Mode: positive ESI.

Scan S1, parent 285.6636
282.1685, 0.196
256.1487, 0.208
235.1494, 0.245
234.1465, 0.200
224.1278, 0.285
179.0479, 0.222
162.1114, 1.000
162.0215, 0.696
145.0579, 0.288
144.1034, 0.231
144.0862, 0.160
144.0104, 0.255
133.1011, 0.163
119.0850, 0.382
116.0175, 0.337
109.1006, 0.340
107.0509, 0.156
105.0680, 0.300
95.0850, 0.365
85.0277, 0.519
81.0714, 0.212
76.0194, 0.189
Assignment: By mass alone: 85.0277 C4H5O2+. Observed at 4.3 min.

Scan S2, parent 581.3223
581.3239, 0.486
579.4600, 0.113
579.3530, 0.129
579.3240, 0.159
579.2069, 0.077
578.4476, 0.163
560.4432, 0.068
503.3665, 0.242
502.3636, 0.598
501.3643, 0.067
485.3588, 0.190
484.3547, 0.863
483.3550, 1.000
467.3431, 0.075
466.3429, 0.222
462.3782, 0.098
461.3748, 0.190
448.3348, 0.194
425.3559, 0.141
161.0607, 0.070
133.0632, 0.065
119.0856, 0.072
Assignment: Ion C28H50N2NaO7S+, likely [M+Na]+ of C28H50N2O7S; structure open. Observed at 3.8 min.

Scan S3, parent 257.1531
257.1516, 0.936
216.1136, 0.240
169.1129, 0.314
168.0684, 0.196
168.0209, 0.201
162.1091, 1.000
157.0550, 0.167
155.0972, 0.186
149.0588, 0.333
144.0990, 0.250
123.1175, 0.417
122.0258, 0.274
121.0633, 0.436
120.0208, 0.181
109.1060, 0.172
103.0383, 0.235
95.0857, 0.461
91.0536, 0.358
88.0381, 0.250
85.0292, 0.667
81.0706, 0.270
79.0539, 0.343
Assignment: Ion formula probably C17H21O2+. Observed at 4.5 min.

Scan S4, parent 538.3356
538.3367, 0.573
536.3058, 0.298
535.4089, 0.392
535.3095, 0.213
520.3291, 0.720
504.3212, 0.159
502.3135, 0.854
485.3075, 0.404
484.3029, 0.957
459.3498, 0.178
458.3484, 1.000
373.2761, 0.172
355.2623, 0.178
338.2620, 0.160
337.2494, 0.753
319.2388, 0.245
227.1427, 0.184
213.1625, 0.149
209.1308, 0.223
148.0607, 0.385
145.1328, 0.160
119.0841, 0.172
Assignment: Ion C29H48NO8+, likely [M+H]+ of C29H47NO8; structure open. Observed at 4.6 min.

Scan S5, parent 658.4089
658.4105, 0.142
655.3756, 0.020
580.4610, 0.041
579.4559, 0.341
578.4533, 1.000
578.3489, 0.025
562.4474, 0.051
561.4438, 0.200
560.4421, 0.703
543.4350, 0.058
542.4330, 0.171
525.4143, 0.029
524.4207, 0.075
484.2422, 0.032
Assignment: Ion formula probably C33H60N3O8S+. Observed at 3.9 min.

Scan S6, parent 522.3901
522.3904, 1.000 "precursor"
520.3161, 0.075
519.2941, 0.043
504.3808, 0.065
503.3815, 0.043
502.2908, 0.042
486.3746, 0.052
469.3381, 0.097 "C29H45N2O3+ (loss of 2 H2O + NH3)"
466.8907, 0.035
457.3814, 0.083
452.3362, 0.085
451.3315, 0.231 "C29H43N2O2+ (loss of H9NO3)"
448.3756, 0.052 "C28H50NO3+ (loss of CH2N2O2)"
425.3510, 0.077 "C28H45N2O+ (loss of CH7NO4)"
337.2558, 0.037
213.1628, 0.037 "C16H21+"
201.1638, 0.052
199.1463, 0.048 "C15H19+"
197.1268, 0.045 "C10H17N2O2+"
183.1155, 0.037 "C14H15+"
147.1155, 0.038 "C11H15+"
145.1037, 0.038
Assignment: Ion formula probably C29H52N3O5+. Observed at 4.6 min.
Structure candidates, most likely first: CC(CCC(=O)NCCCCNC(N)=O)C1CCC2C3C(O)C(O)C4CC(O)CCC4(C)C3CCC12C as [M+H]+, p=13%; C=CC(=O)NCCNC(=O)CCC(C)C1CCC2C3C(O)CC4CC(O)CCC4(C)C3CC(O)C12C as [M+NH4]+, p=5%; none of these, p=82%

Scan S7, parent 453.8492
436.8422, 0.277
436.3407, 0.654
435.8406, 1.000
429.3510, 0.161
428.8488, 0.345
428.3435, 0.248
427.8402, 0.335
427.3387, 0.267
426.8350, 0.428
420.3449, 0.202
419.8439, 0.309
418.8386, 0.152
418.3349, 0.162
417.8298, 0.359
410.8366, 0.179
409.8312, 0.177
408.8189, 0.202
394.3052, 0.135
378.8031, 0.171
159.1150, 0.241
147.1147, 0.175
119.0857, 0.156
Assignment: No annotation. Observed at 5.5 min.

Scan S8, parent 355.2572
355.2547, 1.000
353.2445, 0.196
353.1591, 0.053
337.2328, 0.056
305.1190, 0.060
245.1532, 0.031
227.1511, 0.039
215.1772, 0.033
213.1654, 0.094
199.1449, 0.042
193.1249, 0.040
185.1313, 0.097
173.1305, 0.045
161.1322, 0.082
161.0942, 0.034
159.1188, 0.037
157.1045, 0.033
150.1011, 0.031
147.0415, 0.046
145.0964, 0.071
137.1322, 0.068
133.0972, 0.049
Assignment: By mass alone: 161.1322 C12H17+, 150.1011 C8H12N3+, 145.0964 C6H13N2O2+, 137.1322 C10H17+. Observed at 4.5 min.

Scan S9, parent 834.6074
832.5611, 0.074
831.4705, 0.092
819.5883, 0.087
818.5765, 0.205 "C47H80NO10+ (loss of CH4)"
817.5744, 0.269
627.2937, 0.079
435.2084, 0.086
431.2723, 0.104 "C33H35+"
429.2559, 0.069 "C33H33+"
426.3227, 0.510
395.3048, 0.081
374.2720, 0.129
373.2718, 0.355 "C24H37O3+"
356.2683, 0.287
355.2629, 1.000 "C24H35O2+"
291.1296, 0.074
285.1962, 0.076
247.1677, 0.079 "C16H23O2+"
233.1600, 0.074
185.1311, 0.099 "C14H17+"
183.1172, 0.076
177.0536, 0.111 "C10H9O3+"
Assignment: Ion formula probably C48H84NO10+. Observed at 5.4 min.

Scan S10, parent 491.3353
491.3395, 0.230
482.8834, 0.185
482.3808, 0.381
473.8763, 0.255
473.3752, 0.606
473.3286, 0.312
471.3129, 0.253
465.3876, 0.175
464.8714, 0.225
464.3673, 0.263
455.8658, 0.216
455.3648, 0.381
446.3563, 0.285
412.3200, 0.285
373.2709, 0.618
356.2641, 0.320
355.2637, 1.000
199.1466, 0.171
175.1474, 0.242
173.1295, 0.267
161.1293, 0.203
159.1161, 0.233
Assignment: Ion formula probably C29H47O6+. Some main peaks are unassigned, so the spectrum may be mixed. Observed at 4.4 min.

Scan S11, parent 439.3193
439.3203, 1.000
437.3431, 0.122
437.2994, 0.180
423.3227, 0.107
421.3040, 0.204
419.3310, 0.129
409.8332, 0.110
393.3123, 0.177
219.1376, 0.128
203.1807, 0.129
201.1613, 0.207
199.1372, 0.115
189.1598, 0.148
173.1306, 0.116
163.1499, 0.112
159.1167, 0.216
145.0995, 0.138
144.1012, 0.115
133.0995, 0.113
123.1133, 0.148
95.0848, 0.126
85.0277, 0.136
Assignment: The ion is C29H43O3+. Observed at 5.4 min.

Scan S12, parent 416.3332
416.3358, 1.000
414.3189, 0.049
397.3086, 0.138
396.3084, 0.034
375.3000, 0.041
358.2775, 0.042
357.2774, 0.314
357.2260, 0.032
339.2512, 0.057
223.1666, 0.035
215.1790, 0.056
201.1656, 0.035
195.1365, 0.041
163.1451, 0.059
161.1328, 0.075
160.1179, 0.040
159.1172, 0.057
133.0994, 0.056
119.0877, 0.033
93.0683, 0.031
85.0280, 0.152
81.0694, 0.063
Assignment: By mass alone: 85.0280 C4H5O2+, 81.0694 C6H9+. Observed at 5.4 min.

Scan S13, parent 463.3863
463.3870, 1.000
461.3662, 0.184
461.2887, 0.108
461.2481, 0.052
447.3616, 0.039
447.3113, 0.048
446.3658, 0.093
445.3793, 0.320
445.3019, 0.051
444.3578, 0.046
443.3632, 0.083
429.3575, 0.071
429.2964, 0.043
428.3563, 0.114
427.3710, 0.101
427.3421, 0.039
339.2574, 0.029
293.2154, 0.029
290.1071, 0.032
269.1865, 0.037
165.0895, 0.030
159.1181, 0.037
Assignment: Ion formula probably C28H51N2O3+. This scan alone may not settle the call. Observed at 4.1 min.

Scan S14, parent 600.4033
600.4026, 0.976 "precursor"
597.4521, 0.057
597.3949, 0.041
522.4579, 0.046
521.4476, 0.211
520.4472, 0.531
504.4213, 0.049
503.4388, 0.400
502.4359, 1.000 "C31H56N3O2+ (loss of H2O4S)"
499.2865, 0.097
485.4111, 0.168 "C28H57N2O2S+ (loss of C3HNO4)"
481.2726, 0.074
463.2647, 0.110
462.2654, 0.046
433.3501, 0.047 "C24H49O6+ (loss of C7H9N3S)"
432.3532, 0.112
431.3653, 0.049 "C24H51N2O2S+ (loss of C7H7NO4)"
415.3423, 0.156 "C27H45NO2+•"
414.3341, 0.319 "C27H44NO2+ (loss of C4H14N2O4S)"
338.2547, 0.058
126.0187, 0.040 "C5H4NO3+"
120.0826, 0.044 "C5H14NS+"
Assignment: Ion formula probably C31H58N3O6S+. Observed at 4.1 min.

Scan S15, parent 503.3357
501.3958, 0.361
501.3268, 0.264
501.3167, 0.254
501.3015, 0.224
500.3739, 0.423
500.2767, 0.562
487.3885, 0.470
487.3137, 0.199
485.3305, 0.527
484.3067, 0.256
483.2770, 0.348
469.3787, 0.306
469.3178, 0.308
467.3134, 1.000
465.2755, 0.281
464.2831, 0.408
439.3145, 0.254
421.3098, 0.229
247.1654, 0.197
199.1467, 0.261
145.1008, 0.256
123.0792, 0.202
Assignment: Losses from the precursor: 2 H2O to 467.3134. By mass alone: 145.1008 C11H13+. Observed at 4.9 min.

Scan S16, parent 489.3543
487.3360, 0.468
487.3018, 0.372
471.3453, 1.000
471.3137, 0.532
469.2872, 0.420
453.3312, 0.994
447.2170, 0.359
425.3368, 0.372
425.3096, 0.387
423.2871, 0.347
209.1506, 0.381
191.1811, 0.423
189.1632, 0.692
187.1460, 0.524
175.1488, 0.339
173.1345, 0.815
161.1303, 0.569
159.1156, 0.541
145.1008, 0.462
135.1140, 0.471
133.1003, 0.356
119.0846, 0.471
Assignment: Ion formula probably C30H49O5+. Observed at 5.6 min.

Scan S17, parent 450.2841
450.2850, 1.000 "precursor"
448.2948, 0.084
447.2934, 0.083
433.2914, 0.019
431.3097, 0.037
430.2966, 0.022
415.3108, 0.019
413.3032, 0.061
395.2924, 0.031
394.2790, 0.021
339.2277, 0.018
303.0507, 0.027
270.2020, 0.025
255.2135, 0.022
211.1461, 0.031 "C16H19+"
157.1036, 0.018
152.0785, 0.083
151.0750, 0.773 "C9H11O2+"
147.1138, 0.018
144.1016, 0.053 "C7H14NO2+"
137.0458, 0.031
123.0779, 0.040
Assignment: Ion formula probably C25H40NO6+. Observed at 4.3 min.

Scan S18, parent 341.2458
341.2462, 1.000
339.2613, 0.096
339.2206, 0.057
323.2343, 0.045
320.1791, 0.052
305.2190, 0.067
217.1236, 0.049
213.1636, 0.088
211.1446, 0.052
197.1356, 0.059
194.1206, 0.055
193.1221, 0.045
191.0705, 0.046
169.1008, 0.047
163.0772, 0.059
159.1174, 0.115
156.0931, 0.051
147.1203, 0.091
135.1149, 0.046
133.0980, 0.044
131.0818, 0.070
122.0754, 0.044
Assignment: Ion formula probably C23H33O2+. Observed at 4.0 min.

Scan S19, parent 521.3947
521.3948, 1.000 "precursor"
519.3132, 0.075
504.3814, 0.073
503.3851, 0.301
501.3096, 0.060
485.3745, 0.124
485.3301, 0.117
469.3625, 0.059 "C26H49N2O5+ (loss of C4H4)"
468.3700, 0.136 "C30H48N2O2+•"
467.3629, 0.610 "C30H47N2O2+ (loss of 3 H2O)"
466.3036, 0.060
355.2629, 0.057
337.2527, 0.145
319.2448, 0.125 "C17H35O5+"
213.1596, 0.099 "C11H21N2O2+"
187.1465, 0.068 "C14H19+"
185.1327, 0.055
184.0737, 0.059
161.1311, 0.065 "C12H17+"
133.1010, 0.076 "C10H13+"
131.1165, 0.331 "C6H15N2O+"
114.0906, 0.083 "C6H12NO+"
Assignment: Ion C30H53N2O5+, likely [M+H]+ of C30H52N2O5; structure open. Observed at 4.8 min.
Structure candidates for C30H52N2O5 [M+H]+, most likely first: CC(CCC(=O)N1CCN(CCO)CC1)C1CCC2C3C(O)CC4CC(O)CCC4(C)C3CC(O)C12C, p=9%; CCCNC(=O)CCNC(=O)CCC(C)C1CCC2C3C(O)CC4CC(O)CCC4(C)C3CC(O)C12C, p=7%; CC(=O)NCCCCNC(=O)CCC(C)C1CCC2C3C(O)C(O)C4CC(O)CCC4(C)C3CCC12C (in silico), p=4%; none of these, p=80%

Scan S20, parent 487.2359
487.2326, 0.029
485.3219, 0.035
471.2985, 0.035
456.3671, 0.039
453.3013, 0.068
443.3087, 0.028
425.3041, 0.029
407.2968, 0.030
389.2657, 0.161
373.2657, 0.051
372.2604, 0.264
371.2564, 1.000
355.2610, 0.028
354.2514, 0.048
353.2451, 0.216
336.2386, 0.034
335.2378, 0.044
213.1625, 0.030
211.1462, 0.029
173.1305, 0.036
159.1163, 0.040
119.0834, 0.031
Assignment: Ion formula probably C24H39O8S+. This scan alone may not settle the call. Some main peaks are unassigned, so the spectrum may be mixed. Observed at 4.3 min.

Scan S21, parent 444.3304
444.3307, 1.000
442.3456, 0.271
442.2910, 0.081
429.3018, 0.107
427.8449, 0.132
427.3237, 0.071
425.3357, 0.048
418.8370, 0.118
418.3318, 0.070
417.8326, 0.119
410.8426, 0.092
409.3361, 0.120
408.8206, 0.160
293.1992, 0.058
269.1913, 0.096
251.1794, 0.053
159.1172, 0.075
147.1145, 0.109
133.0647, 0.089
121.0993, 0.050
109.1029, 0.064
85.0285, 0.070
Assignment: By mass alone: 85.0285 C4H5O2+. Observed at 5.7 min.

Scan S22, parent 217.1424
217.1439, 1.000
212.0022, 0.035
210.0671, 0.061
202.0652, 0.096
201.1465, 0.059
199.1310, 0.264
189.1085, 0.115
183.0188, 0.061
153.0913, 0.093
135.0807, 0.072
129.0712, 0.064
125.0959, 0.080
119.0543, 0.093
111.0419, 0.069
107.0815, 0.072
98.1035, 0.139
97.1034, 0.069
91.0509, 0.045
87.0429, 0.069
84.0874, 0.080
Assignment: Losses from the precursor: H2O to 199.1310. By mass alone: 125.0959 C8H13O+, 87.0429 C4H7O2+. Observed at 4.6 min.

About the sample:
Source: Mus musculus
Instrument: maXis
Study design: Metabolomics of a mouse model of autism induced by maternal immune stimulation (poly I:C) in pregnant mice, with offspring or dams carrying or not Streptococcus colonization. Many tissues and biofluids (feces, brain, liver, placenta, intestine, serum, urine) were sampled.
Material: feces
Treatment: saline, Streptococcus
Dataset: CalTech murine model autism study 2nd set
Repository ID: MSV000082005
